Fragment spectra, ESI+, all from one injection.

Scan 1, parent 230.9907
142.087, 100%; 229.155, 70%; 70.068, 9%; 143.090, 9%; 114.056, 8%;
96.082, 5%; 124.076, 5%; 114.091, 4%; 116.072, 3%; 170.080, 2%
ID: Ion formula C6H8KO7+; adduct and structure open. Another ion of the same compound would help confirm this. Much of the strong signal is not assigned to this ion. Observed at 19 s.

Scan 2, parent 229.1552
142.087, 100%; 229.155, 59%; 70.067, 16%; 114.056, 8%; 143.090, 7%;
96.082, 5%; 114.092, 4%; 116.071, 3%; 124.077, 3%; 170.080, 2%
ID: Tentatively Tmap, CC(C(=O)N1CCCC1C(=O)[O-])[N+](C)(C)C (C11H21N2O3, [M]+). Confidence 0.69. Observed at 20 s.
Structure candidates, most likely first: Tmap, CC(C(=O)N1CCCC1C(=O)[O-])[N+](C)(C)C as [M]+: 69%; C[N+](C)(C)CCC(=O)N1CCCC1C(=O)O as [M]+ (in silico): 3%; something else: 28%
Fragment ions: m/z 114.056 C5H8NO2+ (loss of C6H13NO); m/z 142.087 C7H12NO2+ (loss of C4H9NO); m/z 229.155 precursor

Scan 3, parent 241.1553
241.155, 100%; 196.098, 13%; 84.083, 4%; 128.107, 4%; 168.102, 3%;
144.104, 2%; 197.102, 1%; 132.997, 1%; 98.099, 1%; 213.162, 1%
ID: Ion formula C12H21N2O3+; adduct and structure open. A better scan would help confirm this. Confidence 0.96. Observed at 22 s.
Fragment ions: m/z 128.107 C7H14NO+ (loss of C5H7NO2); m/z 168.102 C9H14NO2+ (loss of C3H7NO); m/z 196.098 C10H14NO3+ (loss of C2H7N); m/z 241.155 precursor

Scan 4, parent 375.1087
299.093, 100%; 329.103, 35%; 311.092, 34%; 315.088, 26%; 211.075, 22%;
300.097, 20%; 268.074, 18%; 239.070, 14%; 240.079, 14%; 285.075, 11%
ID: Likely formula C19H18O8 ([M+H]+, ion C19H19O8+). Confidence 0.81. Observed at 63 s.
Structure candidates for C19H18O8 [M+H]+, most likely first: COc1cc(C2Oc3c(OC)cc(C(=O)C(=O)O)cc3C2CO)ccc1O (in silico): 16%; something else: 84%
Fragment ions: m/z 211.075 C14H11O2+ (loss of C5H8O6); m/z 240.079 C15H12O3+•; m/z 268.074 C16H12O4+•; m/z 299.093 C17H15O5+ (loss of C2H4O3); m/z 311.092 C18H15O5+ (loss of CH2O2 + H2O); m/z 315.088 C17H15O6+ (loss of C2H4O2); m/z 329.103 C18H17O6+ (loss of CH2O2)

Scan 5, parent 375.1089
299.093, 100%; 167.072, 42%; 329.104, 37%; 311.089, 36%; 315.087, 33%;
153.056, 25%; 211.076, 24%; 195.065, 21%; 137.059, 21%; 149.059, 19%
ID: Likely formula C19H18O8 ([M+H]+, ion C19H19O8+). Confidence 0.78. Observed at 70 s.
Structure candidates for C19H18O8 [M+H]+, most likely first: COc1cc(C2Oc3c(OC)cc(C(=O)C(=O)O)cc3C2CO)ccc1O (in silico): 16%; something else: 84%
Fragment ions: m/z 137.059 C8H9O2+; m/z 153.056 C8H9O3+; m/z 167.072 C9H11O3+; m/z 195.065 C10H11O4+ (loss of C9H8O4); m/z 211.076 C14H11O2+ (loss of C5H8O6); m/z 299.093 C17H15O5+ (loss of C2H4O3); m/z 315.087 C17H15O6+ (loss of C2H4O2); m/z 329.104 C18H17O6+ (loss of CH2O2)

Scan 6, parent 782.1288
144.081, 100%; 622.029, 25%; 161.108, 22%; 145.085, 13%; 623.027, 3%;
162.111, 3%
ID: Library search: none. No formula scored well. Small ions: 161.108 C10H13N2+, 144.081 C10H10N+. Observed at 75 s.

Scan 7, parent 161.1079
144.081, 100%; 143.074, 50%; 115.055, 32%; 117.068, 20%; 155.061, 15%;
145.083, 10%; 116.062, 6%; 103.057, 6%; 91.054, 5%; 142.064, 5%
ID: Likely Tryptamine, NCCc1c[nH]c2ccccc12 (C10H12N2, [M+H]+). Class: Indoles and derivatives. Confidence 0.83. Observed at 75 s.
Structure candidates for C10H12N2 [M+H]+, most likely first: Tryptamine, NCCc1c[nH]c2ccccc12: 83%; something else: 17%
Fragment ions: m/z 91.054 C7H7+ (loss of C3H6N2); m/z 115.055 C9H7+ (loss of CH6N2); m/z 143.074 C10H9N+•; m/z 144.081 C10H10N+ (loss of NH3)

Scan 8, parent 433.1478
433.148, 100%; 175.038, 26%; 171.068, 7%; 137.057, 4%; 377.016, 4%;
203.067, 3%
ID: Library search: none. No formula scored well. Observed at 79 s.

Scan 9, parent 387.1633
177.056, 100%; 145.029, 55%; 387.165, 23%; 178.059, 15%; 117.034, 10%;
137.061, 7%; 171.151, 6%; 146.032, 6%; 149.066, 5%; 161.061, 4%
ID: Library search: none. Candidate ion formulas, none certain: C14H23N6O7+ (94% of fragment height). Small ions: 171.151 C9H19N2O+, 137.061 C8H9O2+. Observed at 102 s.

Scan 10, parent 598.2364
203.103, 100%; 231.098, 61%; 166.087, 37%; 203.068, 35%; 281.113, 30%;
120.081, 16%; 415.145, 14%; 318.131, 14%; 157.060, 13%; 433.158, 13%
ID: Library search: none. No formula scored well. Small ions: 120.081 C8H10N+. Commonly read as 120.081 (phenylalanine immonium), though other structures fit. Observed at 108 s.

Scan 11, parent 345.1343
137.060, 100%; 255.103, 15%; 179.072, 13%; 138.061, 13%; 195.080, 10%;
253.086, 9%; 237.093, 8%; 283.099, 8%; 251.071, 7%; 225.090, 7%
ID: Likely formula C19H20O6 ([M+H]+, ion C19H21O6+). Confidence 0.76. Observed at 127 s.
Fragment ions: m/z 137.060 C8H9O2+; m/z 179.072 C10H11O3+ (loss of C9H10O3); m/z 237.093 C16H13O2+ (loss of C3H8O4); m/z 251.071 C16H11O3+ (loss of C3H10O3); m/z 253.086 C16H13O3+ (loss of C3H8O3); m/z 255.103 C16H15O3+ (loss of C3H6O3); m/z 283.099 C17H15O4+ (loss of C2H6O2)

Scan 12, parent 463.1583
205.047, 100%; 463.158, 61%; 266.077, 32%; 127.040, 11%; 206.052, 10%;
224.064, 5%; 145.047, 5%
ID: Tentatively COc1cc(C(O)C(CO)Oc2c(OC)cc(C(O)C(O)CO)cc2OC)ccc1O (C21H28O10, [M+Na]+). A better scan would help confirm this. Confidence 0.55. Observed at 139 s.
Structure candidates for C21H28O10 [M+Na]+, most likely first: COc1cc(C(O)C(CO)Oc2c(OC)cc(C(O)C(O)CO)cc2OC)ccc1O: 55%; something else: 45%
Fragment ions: m/z 127.040 C6H7O3+; m/z 145.047 C4H10NaO4+; m/z 205.047 C9H10NaO4+; m/z 266.077 C11H15NaO6+•; m/z 463.158 precursor

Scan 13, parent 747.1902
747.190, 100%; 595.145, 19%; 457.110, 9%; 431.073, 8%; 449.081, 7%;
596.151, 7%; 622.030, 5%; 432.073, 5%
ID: Likely formula C36H36O16 ([M+Na]+, ion C36H36NaO16+). Another ion of the same compound would help confirm this. Confidence 0.88. Observed at 150 s.

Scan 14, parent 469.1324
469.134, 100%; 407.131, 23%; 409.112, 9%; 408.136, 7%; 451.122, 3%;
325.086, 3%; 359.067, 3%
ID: Tentatively COc1cc(OC2OC(COC(=O)CC(C)(O)CC(=O)O)C(O)C(O)C2O)ccc1O or a related isomer (C19H26O12, [M+Na]+). Confidence 0.66. Observed at 154 s.
Structure candidates for C19H26O12 [M+Na]+, most likely first: COc1cc(OC2OC(COC(=O)CC(C)(O)CC(=O)O)C(O)C(O)C2O)ccc1O: 66%; something else: 34%
Fragment ions: m/z 407.131 C18H24NaO9+ (loss of CH2O3); m/z 409.112 C17H22NaO10+ (loss of C2H4O2); m/z 451.122 C19H24NaO11+ (loss of H2O); m/z 469.134 precursor

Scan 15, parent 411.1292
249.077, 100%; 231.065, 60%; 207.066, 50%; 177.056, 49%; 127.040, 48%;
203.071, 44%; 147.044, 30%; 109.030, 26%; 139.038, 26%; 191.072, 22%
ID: Best ion formula, uncertain: C19H23O10+. Confidence 0.87. Observed at 156 s.
Fragment ions: m/z 109.030 C6H5O2+; m/z 127.040 C6H7O3+; m/z 147.044 C9H7O2+; m/z 177.056 C10H9O3+; m/z 191.072 C11H11O3+; m/z 203.071 C12H11O3+; m/z 207.066 C11H11O4+; m/z 231.065 C13H11O4+ (loss of C6H12O6); m/z 249.077 C13H13O5+ (loss of C6H10O5)

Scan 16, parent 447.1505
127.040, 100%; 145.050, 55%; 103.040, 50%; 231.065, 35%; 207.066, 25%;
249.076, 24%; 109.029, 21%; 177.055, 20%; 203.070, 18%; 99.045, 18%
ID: Tentatively COc1cc(OC2OC(COC(=O)CC(C)(O)CC(=O)O)C(O)C(O)C2O)ccc1O or a related isomer (C19H26O12, [M+H]+). Confidence 0.51. Observed at 158 s.
Structure candidates for C19H26O12 [M+H]+, most likely first: COc1cc(OC2OC(COC(=O)CC(C)(O)CC(=O)O)C(O)C(O)C2O)ccc1O: 23%; something else: 77%
Fragment ions: m/z 99.045 C5H7O2+; m/z 103.040 C4H7O3+; m/z 109.029 C6H5O2+; m/z 127.040 C6H7O3+; m/z 145.050 C6H9O4+; m/z 177.055 C10H9O3+; m/z 203.070 C12H11O3+; m/z 207.066 C11H11O4+; m/z 231.065 C13H11O4+; m/z 249.076 C13H13O5+ (loss of C6H14O7)

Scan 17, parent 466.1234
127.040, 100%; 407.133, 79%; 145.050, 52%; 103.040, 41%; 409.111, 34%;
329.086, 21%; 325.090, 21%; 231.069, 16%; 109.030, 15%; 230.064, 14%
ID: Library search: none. No formula scored well. Small ions: 127.040 C6H7O3+, 103.040 C4H7O3+. Observed at 159 s.

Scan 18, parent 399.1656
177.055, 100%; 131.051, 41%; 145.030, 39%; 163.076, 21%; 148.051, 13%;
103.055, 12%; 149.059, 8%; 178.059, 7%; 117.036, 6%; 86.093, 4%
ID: Likely formula C19H26O9 ([M+H]+, ion C19H27O9+). A better scan would help confirm this. Confidence 0.87. Observed at 177 s.
Fragment ions: m/z 103.055 C8H7+; m/z 131.051 C9H7O+; m/z 145.030 C9H5O2+; m/z 163.076 C10H11O2+; m/z 177.055 C10H9O3+

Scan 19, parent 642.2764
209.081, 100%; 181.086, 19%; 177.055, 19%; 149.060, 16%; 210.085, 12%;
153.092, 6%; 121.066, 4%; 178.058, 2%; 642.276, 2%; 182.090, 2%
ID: Likely formula C30H40O14 ([M+NH4]+, ion C30H44NO14+). Confidence 0.89. Observed at 197 s.
Fragment ions: m/z 149.060 C9H9O2+; m/z 153.092 C9H13O2+; m/z 177.055 C10H9O3+; m/z 181.086 C10H13O3+; m/z 209.081 C11H13O4+; m/z 642.276 precursor

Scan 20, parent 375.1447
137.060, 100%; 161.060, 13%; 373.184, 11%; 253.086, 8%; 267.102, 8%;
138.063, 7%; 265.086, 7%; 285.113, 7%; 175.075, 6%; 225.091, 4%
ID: Likely formula C20H22O7 ([M+H]+, ion C20H23O7+). Confidence 0.89. Observed at 200 s.
Fragment ions: m/z 137.060 C8H9O2+; m/z 161.060 C10H9O2+; m/z 225.091 C15H13O2+ (loss of C5H10O5); m/z 253.086 C16H13O3+ (loss of C4H10O4); m/z 265.086 C17H13O3+ (loss of C3H10O4); m/z 267.102 C17H15O3+ (loss of C3H8O4); m/z 285.113 C17H17O4+ (loss of C3H6O3)

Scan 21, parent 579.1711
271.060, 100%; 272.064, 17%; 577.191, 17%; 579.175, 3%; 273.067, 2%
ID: Tentatively Rhoifolin, CC1OC(OC2C(Oc3cc(O)c4c(=O)cc(-c5ccc(O)cc5)oc4c3)OC(CO)C(O)C2O)C(O)C(O)C1O or a related isomer (C27H30O14, [M+H]+). Confidence 0.60. Observed at 201 s.
Structure candidates for C27H30O14 [M+H]+, most likely first: Rhoifolin, CC1OC(OC2C(Oc3cc(O)c4c(=O)cc(-c5ccc(O)cc5)oc4c3)OC(CO)C(O)C2O)C(O)C(O)C1O: 13%; Isorhoifolin, CC1OC(OCC2OC(Oc3cc(O)c4c(=O)cc(-c5ccc(O)cc5)oc4c3)C(O)C(O)C2O)C(O)C(O)C1O: 4%; something else: 83%
Fragment ions: m/z 271.060 C15H11O5+; m/z 579.175 precursor

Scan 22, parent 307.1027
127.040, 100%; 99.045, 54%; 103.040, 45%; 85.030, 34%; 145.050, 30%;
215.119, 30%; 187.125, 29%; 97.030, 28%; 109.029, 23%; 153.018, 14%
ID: Ion formula C12H19O9+; adduct and structure open. A better scan would help confirm this. Confidence 0.98. Observed at 205 s.
Structure candidates, most likely first: CC(O)(CC(=O)O)CC(=O)OCC1OC(O)C(O)C(O)C1O as [M+H-H2O]+: 30%; OCC1=CC(O)C(O)C(OC2C(CO)OC(O)C(O)C2O)O1 as [M+H-H2O]+: 4%; CC(=O)OCC1OC(OC2COC(=O)C2)C(O)C(O)C1O as [M+H]+ (in silico): 3%; something else: 63%
Fragment ions: m/z 99.045 C5H7O2+; m/z 103.040 C4H7O3+; m/z 109.029 C6H5O2+ (loss of C6H14O7); m/z 127.040 C6H7O3+ (loss of C6H12O6); m/z 145.050 C6H9O4+ (loss of C6H10O5); m/z 153.018 C7H5O4+ (loss of C5H14O5)

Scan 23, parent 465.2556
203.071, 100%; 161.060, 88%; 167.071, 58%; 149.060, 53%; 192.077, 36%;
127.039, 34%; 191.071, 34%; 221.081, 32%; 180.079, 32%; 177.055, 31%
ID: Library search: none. No formula scored well. Observed at 210 s.

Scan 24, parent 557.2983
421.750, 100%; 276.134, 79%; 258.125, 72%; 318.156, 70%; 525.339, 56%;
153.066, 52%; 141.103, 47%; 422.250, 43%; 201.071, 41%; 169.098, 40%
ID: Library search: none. No formula scored well. Small ions: 141.103 C7H13N2O+. Observed at 212 s.

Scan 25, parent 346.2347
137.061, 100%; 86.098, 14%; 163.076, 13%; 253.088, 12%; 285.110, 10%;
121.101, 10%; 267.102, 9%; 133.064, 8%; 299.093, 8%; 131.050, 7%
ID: Likely formula C16H31N3O5 ([M+H]+, ion C16H32N3O5+). Class: Polypeptides. A better scan would help confirm this. Confidence 0.90. Observed at 220 s.
Fragment ions: m/z 121.101 C9H13+; m/z 131.050 C9H7O+; m/z 137.061 C8H9O2+; m/z 163.076 C10H11O2+ (loss of C6H21N3O3)

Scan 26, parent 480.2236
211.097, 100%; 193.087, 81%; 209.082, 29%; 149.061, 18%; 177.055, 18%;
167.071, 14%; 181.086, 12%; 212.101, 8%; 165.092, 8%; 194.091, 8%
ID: Likely formula C24H30O9 ([M+NH4]+, ion C24H34NO9+). Confidence 0.89. Observed at 223 s.
Fragment ions: m/z 149.061 C9H9O2+; m/z 165.092 C10H13O2+; m/z 167.071 C9H11O3+; m/z 177.055 C10H9O3+; m/z 181.086 C10H13O3+; m/z 193.087 C11H13O3+; m/z 209.082 C11H13O4+; m/z 211.097 C11H15O4+

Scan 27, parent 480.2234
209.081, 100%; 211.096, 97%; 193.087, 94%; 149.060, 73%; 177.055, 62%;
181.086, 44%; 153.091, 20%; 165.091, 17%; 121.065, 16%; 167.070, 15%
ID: Likely formula C24H30O9 ([M+NH4]+, ion C24H34NO9+). Confidence 0.89. Observed at 227 s.
Fragment ions: m/z 121.065 C8H9O+; m/z 149.060 C9H9O2+; m/z 153.091 C9H13O2+; m/z 165.091 C10H13O2+; m/z 177.055 C10H9O3+; m/z 193.087 C11H13O3+; m/z 209.081 C11H13O4+

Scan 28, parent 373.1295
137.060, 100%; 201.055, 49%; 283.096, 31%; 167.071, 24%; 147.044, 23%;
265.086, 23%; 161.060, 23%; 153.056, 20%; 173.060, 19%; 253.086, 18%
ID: Likely formula C20H20O7 ([M+H]+, ion C20H21O7+). Confidence 0.74. Observed at 231 s.
Fragment ions: m/z 137.060 C8H9O2+; m/z 147.044 C9H7O2+; m/z 153.056 C8H9O3+; m/z 161.060 C10H9O2+; m/z 167.071 C9H11O3+; m/z 173.060 C11H9O2+; m/z 201.055 C12H9O3+ (loss of C8H12O4); m/z 253.086 C16H13O3+ (loss of C4H8O4); m/z 265.086 C17H13O3+ (loss of C3H8O4)

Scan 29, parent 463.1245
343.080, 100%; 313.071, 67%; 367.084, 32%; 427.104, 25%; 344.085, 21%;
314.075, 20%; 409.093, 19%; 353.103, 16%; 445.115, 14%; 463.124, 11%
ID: Ion formula C22H23O11+; adduct and structure open. Confidence 1.00. Observed at 234 s.
Fragment ions: m/z 313.071 C17H13O6+ (loss of C5H10O5); m/z 353.103 C20H17O6+ (loss of C2H6O5); m/z 367.084 C20H15O7+ (loss of C2H8O4); m/z 409.093 C22H17O8+ (loss of 3 H2O); m/z 427.104 C22H19O9+ (loss of 2 H2O); m/z 445.115 C22H21O10+ (loss of H2O); m/z 463.124 precursor

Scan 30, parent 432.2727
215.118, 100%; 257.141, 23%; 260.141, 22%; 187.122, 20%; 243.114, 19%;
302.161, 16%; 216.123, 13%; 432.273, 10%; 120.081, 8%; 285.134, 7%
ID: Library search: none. No formula scored well. Small ions: 120.081 C8H10N+. Observed at 239 s.

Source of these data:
Source given for the study: food metagenome
Mass spectrometer: maXis
Study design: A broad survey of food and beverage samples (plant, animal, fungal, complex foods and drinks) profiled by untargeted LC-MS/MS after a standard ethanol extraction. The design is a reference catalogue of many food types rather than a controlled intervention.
Material: Fruit_or_vegetable_smoothie_mixtures_NFS
Extract: ethanol-water (19:1)
Setting: solid material, frozen
Method: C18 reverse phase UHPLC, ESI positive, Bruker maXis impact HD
Food category: food_source_plant
Title: GFOP - Food - Beverage - Data set 1
Accession: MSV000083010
